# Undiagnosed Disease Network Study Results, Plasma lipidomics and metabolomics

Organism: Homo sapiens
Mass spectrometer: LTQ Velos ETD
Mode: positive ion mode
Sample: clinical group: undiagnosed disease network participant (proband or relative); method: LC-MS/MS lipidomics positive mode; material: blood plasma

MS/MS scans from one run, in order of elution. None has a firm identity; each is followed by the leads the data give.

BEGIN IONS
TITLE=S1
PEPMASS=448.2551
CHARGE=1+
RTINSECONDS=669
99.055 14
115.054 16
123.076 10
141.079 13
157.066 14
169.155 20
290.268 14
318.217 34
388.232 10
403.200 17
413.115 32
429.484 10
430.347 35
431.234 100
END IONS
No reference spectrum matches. No formula scored well. Fragments with one fitting formula: 115.054 C9H7+, 99.055 C4H7N2O+.

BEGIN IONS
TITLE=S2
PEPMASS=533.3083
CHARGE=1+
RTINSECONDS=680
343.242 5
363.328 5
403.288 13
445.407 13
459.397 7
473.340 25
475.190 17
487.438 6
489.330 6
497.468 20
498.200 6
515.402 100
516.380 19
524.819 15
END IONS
Tentative composition C28H46NaO8+. A better scan would help confirm this.

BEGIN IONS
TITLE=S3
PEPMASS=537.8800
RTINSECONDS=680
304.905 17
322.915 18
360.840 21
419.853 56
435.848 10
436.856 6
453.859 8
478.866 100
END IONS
Reads as inorganic or metal-containing ion.

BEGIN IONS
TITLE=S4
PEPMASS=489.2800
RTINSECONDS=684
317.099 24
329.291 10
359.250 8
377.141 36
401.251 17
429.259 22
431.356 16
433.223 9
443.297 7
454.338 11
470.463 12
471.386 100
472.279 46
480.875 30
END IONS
Tentative composition C26H42NaO7+. A better scan would help confirm this.

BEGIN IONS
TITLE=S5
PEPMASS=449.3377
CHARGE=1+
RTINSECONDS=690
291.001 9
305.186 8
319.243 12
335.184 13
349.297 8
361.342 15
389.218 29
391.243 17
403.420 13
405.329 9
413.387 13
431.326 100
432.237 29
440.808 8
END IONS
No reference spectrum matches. Candidate ion formulas, none certain: C26H45N2O4+, score 0.78. Top candidate: [M+H]+ of C26H44N2O4. Assuming C26H45N2O4+: fragments: 431.326 C26H43N2O3+, 319.243 C24H31+, 305.186 C17H25N2O3+.

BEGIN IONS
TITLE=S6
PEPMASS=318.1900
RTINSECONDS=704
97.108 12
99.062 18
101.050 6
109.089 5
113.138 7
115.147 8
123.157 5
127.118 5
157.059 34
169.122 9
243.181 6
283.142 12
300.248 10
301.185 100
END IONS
Composition C15H28NO6+; not identified further. A better scan would help confirm this. Much of the strong signal is not assigned to this ion.

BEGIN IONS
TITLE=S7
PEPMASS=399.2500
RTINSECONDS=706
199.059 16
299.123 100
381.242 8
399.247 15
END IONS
Composition C18H40O7P+; not identified further. A better scan would help confirm this.

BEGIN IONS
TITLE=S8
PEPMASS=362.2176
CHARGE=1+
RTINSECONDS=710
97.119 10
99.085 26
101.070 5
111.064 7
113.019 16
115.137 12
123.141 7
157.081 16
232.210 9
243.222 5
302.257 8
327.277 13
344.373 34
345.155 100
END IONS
Composition C17H32NO7+; not identified further. A better scan would help confirm this.

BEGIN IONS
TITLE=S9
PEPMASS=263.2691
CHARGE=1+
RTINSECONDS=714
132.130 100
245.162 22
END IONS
Tentative composition C14H35N2O2+. A better scan would help confirm this. Much of the strong signal is not assigned to this ion.

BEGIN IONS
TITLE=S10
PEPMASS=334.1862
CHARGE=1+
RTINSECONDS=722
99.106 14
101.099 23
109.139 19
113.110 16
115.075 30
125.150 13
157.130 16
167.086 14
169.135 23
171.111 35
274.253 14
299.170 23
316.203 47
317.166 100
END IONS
Tentative composition C15H28NO7+. A better scan would help confirm this.

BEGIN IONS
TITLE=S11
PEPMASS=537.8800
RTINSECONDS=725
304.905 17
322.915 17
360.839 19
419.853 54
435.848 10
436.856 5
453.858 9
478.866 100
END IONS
Reads as inorganic or metal-containing ion.

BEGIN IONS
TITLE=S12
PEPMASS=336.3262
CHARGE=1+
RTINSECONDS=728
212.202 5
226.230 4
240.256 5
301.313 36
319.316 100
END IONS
Tentative composition C22H42NO+. A better scan would help confirm this. Much of the strong signal is not assigned to this ion.

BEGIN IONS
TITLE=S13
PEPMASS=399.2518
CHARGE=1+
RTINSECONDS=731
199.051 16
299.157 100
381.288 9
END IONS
Composition C18H40O7P+; not identified further. A better scan would help confirm this. Much of the strong signal is not assigned to this ion.

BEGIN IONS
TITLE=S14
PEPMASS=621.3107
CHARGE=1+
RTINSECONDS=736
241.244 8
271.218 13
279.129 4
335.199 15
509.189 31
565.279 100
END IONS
Composition C33H51O7P2+; not identified further. A better scan would help confirm this.

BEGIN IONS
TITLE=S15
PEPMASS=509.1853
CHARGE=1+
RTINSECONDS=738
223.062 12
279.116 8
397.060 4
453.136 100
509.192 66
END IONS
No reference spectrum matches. Candidate ion formulas, none certain: C26H29N4O5S+, score 0.12.

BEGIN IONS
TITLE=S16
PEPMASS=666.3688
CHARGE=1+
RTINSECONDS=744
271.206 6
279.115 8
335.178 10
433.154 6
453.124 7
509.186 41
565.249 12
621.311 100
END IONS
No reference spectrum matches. Candidate ion formulas, none certain: C35H58NO7P2+, score 0.31. Mass differences fit C2H7N to 621.311.

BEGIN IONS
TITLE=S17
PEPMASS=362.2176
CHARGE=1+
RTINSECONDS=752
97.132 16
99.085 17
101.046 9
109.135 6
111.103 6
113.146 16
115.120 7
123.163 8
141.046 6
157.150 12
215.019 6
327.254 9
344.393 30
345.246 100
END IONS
Composition C17H32NO7+; not identified further. A better scan would help confirm this.

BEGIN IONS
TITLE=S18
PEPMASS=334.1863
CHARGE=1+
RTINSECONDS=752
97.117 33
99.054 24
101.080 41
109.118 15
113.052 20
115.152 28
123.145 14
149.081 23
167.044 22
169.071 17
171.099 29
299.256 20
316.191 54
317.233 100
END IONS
Composition C15H28NO7+; not identified further. A better scan would help confirm this.

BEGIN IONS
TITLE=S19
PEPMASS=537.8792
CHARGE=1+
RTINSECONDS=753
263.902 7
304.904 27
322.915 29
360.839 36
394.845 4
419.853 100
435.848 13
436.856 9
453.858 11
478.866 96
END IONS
Reads as inorganic or metal-containing ion.

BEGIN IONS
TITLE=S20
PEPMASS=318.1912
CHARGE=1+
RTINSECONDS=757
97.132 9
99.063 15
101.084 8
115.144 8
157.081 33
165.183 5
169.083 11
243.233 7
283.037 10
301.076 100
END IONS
Composition C15H28NO6+; not identified further. A better scan would help confirm this. Much of the strong signal is not assigned to this ion.

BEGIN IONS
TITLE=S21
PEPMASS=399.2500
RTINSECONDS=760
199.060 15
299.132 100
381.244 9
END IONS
Composition C18H40O7P+; not identified further. A better scan would help confirm this. Much of the strong signal is not assigned to this ion.

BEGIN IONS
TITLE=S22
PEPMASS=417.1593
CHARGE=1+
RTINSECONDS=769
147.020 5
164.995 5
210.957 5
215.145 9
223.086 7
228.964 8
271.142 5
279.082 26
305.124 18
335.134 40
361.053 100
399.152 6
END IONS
Tentative composition C19H31O6P2+. A better scan would help confirm this.

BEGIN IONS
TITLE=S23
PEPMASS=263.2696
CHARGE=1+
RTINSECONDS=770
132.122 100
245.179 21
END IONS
Tentative composition C14H35N2O2+. A better scan would help confirm this. Much of the strong signal is not assigned to this ion.

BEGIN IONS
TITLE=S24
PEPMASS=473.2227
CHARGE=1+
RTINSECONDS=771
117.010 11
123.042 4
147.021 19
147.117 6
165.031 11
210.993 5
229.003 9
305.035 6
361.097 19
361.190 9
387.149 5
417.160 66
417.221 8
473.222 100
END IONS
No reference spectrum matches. No formula scored well. Mass differences fit C4H8 to 417.160. Fragments with one fitting formula: 147.117 C11H15+.

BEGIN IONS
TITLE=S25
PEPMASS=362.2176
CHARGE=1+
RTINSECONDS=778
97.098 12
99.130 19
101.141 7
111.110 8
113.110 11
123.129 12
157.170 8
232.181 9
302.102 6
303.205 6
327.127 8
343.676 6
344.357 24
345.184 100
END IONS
Composition C17H32NO7+; not identified further. A better scan would help confirm this.

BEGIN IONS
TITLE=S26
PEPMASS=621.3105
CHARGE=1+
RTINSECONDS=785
117.010 18
271.206 3 C19H27O+
279.115 3 C15H20O3P+
321.029 4 C11H15O7P2+
363.173 5 C20H28O4P+
377.092 12 C15H23O7P2+
433.155 3 C19H31O7P2+
453.124 5 C21H27O7P2+
479.175 4 C24H33O6P2+
509.186 18 C25H35O7P2+
535.238 8 C28H41O6P2+
565.249 17 C29H43O7P2+
591.301 3 C32H49O6P2+
621.311 100 C33H51O7P2+ precursor
END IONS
C33H51O7P2+; most likely C33H50O7P2 as [M+H]+. No structure assigned. A better scan would help confirm this.
Candidates for C33H50O7P2 [M+H]+, with the chance of each: CC(C)(C)c1ccc(OP2OCC3(CO2)COP(=O)(Oc2ccc(C(C)(C)C)cc2C(C)(C)C)OC3)c(C(C)(C)C)c1: 29%; CC(C)(C)c1ccc(OP2(=O)OCC3(CO2)COP(=O)(c2ccc(C(C)(C)C)cc2C(C)(C)C)OC3)c(C(C)(C)C)c1 (in silico): 3%; other: 68%

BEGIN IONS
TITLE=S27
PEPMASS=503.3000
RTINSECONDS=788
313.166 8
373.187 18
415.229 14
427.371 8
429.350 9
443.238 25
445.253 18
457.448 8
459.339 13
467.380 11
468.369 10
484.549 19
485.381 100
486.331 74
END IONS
Composition C29H43O7+; not identified further. A better scan would help confirm this.

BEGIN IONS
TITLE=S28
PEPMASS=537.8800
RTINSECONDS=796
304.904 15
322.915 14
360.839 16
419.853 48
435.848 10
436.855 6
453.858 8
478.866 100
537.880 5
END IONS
Reads as inorganic or metal-containing ion.

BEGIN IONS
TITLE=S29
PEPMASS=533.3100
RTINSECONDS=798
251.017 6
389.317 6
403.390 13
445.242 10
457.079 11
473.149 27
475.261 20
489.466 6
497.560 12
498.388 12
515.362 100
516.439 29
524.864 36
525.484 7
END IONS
Tentative composition C28H46NaO8+. A better scan would help confirm this.
